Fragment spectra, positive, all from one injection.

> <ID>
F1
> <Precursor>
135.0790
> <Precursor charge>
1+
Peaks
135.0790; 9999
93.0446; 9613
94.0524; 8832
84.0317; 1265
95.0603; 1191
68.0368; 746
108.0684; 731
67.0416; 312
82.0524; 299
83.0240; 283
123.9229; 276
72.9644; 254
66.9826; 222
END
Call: Fragments with one fitting formula: 95.0603 C5H7N2+, 93.0446 C5H5N2+. Eluted at 9.8 min.

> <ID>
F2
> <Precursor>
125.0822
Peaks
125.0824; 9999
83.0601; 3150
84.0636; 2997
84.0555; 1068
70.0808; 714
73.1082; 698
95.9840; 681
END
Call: Fragments with one fitting formula: 84.0555 C3H6N3+, 83.0601 C4H7N2+. Eluted at 10.0 min.

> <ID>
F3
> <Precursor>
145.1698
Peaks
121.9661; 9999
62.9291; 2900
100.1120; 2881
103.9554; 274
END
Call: Likely formula C8H20N2 ([M+H]+, ion C8H21N2+). Much of the strong signal is not assigned to this ion. Eluted at 9.8 min.

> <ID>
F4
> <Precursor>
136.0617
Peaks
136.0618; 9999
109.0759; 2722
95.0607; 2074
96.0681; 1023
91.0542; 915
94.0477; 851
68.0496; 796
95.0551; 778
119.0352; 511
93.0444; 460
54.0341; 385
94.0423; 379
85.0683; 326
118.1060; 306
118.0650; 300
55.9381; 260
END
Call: Ion formula C5H6N5+; adduct and structure open. Eluted at 9.7 min.

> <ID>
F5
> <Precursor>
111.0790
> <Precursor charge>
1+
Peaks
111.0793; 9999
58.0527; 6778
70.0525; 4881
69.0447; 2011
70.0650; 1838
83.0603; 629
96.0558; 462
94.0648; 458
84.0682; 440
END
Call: Fragments with one fitting formula: 96.0558 C4H6N3+, 83.0603 C4H7N2+, 70.0650 C4H8N+, 69.0447 C3H5N2+. Possible markers: 70.0650 (proline immonium). Eluted at 9.9 min.

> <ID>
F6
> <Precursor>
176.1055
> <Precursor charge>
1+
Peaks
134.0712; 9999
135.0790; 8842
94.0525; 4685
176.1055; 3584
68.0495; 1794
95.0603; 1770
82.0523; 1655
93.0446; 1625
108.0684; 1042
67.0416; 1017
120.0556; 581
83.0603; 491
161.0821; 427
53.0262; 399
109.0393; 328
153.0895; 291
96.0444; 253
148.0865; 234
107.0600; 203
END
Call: Fragments with one fitting formula: 134.0712 C7H8N3+, 120.0556 C6H6N3+, 68.0495 C4H6N+. Eluted at 9.8 min.

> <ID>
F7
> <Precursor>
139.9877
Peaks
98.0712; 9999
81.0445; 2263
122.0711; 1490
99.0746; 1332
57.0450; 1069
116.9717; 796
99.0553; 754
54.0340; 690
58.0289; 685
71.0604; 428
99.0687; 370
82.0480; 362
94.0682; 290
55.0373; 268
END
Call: No annotation. Eluted at 9.7 min.

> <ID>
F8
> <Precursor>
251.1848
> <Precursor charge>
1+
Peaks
59.0493; 9999 = C3H7O+ loss of C9H20O4
117.0907; 2091 = C6H13O2+ loss of C6H14O3
127.0768; 760
58.0492; 621
53.0754; 575
END
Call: [M+H]+ of C12H26O5; best candidate, uncertain: Tetrapropylene glycol, CC(O)COC(C)COC(C)COC(C)CO. Likely class: Organooxygen compounds. Eluted at 9.7 min.
Ranked candidates for C12H26O5 [M+H]+: 66% Tetrapropylene glycol, CC(O)COC(C)COC(C)COC(C)CO; 4% COCCOC(C)COC(C)COC(C)CO; 3% CC(O)COC(C)COCC(C)OCC(C)O; 27% none of these

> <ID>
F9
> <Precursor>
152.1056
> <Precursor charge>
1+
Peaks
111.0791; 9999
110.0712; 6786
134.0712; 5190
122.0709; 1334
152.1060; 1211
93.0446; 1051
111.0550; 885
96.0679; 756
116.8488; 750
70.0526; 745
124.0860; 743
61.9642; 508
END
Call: Fragments with one fitting formula: 122.0709 C6H8N3+, 110.0712 C5H8N3+, 93.0446 C5H5N2+. Possible markers: 110.0712 (histidine immonium). Eluted at 10.0 min.

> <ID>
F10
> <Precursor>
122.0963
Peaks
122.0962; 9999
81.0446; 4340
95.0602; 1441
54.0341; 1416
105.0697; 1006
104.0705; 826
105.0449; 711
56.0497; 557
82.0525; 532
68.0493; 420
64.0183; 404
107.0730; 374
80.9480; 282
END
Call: Likely formula C8H11N ([M+H]+, ion C8H12N+). Eluted at 9.7 min.

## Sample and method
Source: Mus musculus
Acquired on: Q Exactive
Material: gallbladder
Extract: 70% methanol
Title: BAAT knockout mouse metabolome
